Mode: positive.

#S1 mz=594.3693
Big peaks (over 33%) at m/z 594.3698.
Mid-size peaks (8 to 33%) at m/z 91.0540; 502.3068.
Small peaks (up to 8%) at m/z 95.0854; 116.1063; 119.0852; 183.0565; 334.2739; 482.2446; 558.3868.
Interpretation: Low-mass fragments fit 119.0852 C9H11+, 95.0854 C7H11+, 91.0540 C7H7+. Possible markers: 91.0540 (benzyl or tropylium). Formula: undetermined. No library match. Retention 6.2 min.

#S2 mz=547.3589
Big peaks (over 33%) at m/z 547.3573 [C30H52NaO7+ precursor].
Mid-size peaks (8 to 33%) at m/z 217.0178.
Small peaks (up to 8%) at m/z 81.0698 [C6H9+]; 93.0695 [C7H9+]; 95.0852 [C7H11+]; 107.0852 [C8H11+]; 109.1008 [C8H13+]; 121.1008 [C9H13+]; 123.1163 [C9H15+]; 218.0211.
Interpretation: Tentative composition C30H52NaO7+. Another ion of the same compound would help confirm this. Estimated probability 0.83. Retention 6.6 min.

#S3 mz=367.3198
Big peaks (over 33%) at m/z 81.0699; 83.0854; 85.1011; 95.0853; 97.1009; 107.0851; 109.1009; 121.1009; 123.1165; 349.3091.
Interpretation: Mass differences fit H2O to 349.3091. Low-mass fragments fit 123.1165 C9H15+, 121.1009 C9H13+, 109.1009 C8H13+, 107.0851 C8H11+, 97.1009 C7H13+, 95.0853 C7H11+, 85.1011 C6H13+, 83.0854 C6H11+, 81.0699 C6H9+. Formula: undetermined. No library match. Retention 6.9 min.

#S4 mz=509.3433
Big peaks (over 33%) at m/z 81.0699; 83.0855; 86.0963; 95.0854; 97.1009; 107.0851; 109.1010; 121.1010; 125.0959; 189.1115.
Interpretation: Low-mass fragments fit 125.0959 C8H13O+, 121.1010 C9H13+, 109.1010 C8H13+, 107.0851 C8H11+, 97.1009 C7H13+, 95.0854 C7H11+, 86.0963 C5H12N+, 83.0855 C6H11+, 81.0699 C6H9+. Possible markers: 86.0963 (leucine or isoleucine immonium). Formula: undetermined. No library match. Retention 6.9 min.

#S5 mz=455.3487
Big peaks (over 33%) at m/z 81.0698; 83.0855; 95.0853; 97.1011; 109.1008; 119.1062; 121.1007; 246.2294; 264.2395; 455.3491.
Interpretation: Low-mass fragments fit 121.1007 C9H13+, 119.1062 C6H15O2+, 109.1008 C8H13+, 97.1011 C7H13+, 95.0853 C7H11+, 83.0855 C6H11+, 81.0698 C6H9+. Formula candidates: C30H47O3+ (score 0.26, explains 88%). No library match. Retention 7.1 min.

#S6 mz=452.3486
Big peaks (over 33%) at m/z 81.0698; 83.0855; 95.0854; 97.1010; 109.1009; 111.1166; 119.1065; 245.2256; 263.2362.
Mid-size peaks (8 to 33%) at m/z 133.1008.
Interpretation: Low-mass fragments fit 133.1008 C10H13+, 119.1065 C6H15O2+, 111.1166 C8H15+, 109.1009 C8H13+, 97.1010 C7H13+, 95.0854 C7H11+, 83.0855 C6H11+, 81.0698 C6H9+. Formula candidates: C23H51NO5P+ (score 0.14, explains 96%). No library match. Retention 7.1 min.

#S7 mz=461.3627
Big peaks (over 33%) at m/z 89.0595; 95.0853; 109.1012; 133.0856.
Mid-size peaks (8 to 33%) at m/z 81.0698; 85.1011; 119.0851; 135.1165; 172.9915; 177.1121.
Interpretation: Low-mass fragments fit 135.1165 C10H15+, 133.0856 C6H13O3+, 119.0851 C9H11+, 109.1012 C8H13+, 95.0853 C7H11+, 89.0595 C4H9O2+, 85.1011 C6H13+, 81.0698 C6H9+. Possible markers: 133.0856 (polyethylene glycol unit), 89.0595 (polyethylene glycol unit). Formula: undetermined. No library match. Retention 7.3 min.

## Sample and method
Organism: Homo sapiens
Instrument: Q Exactive
Preparation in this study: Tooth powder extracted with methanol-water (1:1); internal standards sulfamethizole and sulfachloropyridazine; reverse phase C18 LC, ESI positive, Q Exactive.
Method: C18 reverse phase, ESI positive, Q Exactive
Material: tooth powder
Extract: methanol-water (1:1)
Clinical group: no disease reported
Study: phase2 1000 teeth
Keywords: Teeth, Stains
